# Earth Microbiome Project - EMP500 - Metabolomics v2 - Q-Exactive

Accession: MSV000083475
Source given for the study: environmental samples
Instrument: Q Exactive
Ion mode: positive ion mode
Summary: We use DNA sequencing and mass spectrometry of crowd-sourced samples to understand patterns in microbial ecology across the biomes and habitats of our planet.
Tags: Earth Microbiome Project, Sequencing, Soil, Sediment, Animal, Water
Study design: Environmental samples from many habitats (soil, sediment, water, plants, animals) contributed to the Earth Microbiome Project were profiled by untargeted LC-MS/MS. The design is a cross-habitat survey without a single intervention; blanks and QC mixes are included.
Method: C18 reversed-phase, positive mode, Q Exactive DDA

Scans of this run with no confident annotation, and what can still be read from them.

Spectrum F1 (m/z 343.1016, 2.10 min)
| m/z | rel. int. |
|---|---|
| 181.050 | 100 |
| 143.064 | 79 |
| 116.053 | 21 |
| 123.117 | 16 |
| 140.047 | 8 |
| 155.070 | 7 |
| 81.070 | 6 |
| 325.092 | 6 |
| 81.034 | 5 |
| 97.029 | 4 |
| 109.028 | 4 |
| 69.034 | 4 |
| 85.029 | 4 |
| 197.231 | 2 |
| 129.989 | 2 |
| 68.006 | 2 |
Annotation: [M+H-H2O]+ of C15H20O10; a weak lead is COc1cc(C(=O)OCC2OC(O)C(O)C(O)C2O)cc(OC)c1O or something close to it.
Peak assignments: 69.034 C4H5O+; 81.034 C5H5O+; 81.070 C6H9+; 97.029 C5H5O2+; 109.028 C6H5O2+; 123.117 C9H15+; 155.070 C8H11O3+; 181.050 C9H9O4+; 325.092 C15H17O8+
Ranked candidates for C15H20O10 [M+H-H2O]+: COc1cc(C(=O)OCC2OC(O)C(O)C(O)C2O)cc(OC)c1O: 0.39; Benzoic acid + 1O, 2MeO, O-Hex, COc1cc(C(=O)OC2OC(CO)C(O)C(O)C2O)cc(OC)c1O: 0.05; COc1cc(C(=O)OCC(O)C(O)C(O)C(O)C=O)cc(OC)c1O (in silico): 0.03; other: 0.53

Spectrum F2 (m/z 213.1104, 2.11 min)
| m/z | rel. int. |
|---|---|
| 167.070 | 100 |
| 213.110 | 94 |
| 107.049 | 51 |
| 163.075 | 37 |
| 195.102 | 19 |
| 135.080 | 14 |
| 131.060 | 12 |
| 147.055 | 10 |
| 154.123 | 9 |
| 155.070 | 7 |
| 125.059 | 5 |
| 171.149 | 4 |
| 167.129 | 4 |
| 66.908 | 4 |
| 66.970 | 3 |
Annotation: By mass alone: 167.070 C9H11O3+, 155.070 C8H11O3+, 135.080 C9H11O+, 131.060 C8H7N2+, 107.049 C7H7O+.

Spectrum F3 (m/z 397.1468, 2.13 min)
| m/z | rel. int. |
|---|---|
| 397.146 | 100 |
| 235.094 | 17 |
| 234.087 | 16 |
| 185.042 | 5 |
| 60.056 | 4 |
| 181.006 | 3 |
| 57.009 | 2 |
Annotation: [M+Na]+ of C17H26O9; a weak lead is Dihydrosyringin, COc1cc(CCCO)cc(OC)c1OC1OC(CO)C(O)C(O)C1O or something close to it. Class: Organooxygen compounds.
Peak assignments: 185.042 C6H10NaO5+; 234.087 C11H15NaO4+•; 235.094 C11H16NaO4+; 397.146 C17H26NaO9+ (precursor)
Ranked candidates for C17H26O9 [M+Na]+: Dihydrosyringin, COc1cc(CCCO)cc(OC)c1OC1OC(CO)C(O)C(O)C1O: 0.52; other: 0.48
